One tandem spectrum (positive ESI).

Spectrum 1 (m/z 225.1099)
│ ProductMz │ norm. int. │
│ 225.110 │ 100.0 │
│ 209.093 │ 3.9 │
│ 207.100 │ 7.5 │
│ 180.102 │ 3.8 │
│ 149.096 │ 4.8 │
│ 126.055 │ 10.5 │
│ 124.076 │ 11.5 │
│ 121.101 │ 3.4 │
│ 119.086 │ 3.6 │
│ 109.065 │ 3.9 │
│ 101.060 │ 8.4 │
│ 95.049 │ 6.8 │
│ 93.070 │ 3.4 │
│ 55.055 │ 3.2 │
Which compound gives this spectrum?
Neutral losses: H2O to 207.100. Small ions: 101.060 C5H9O2+, 55.055 C4H7+. tR 89 s.
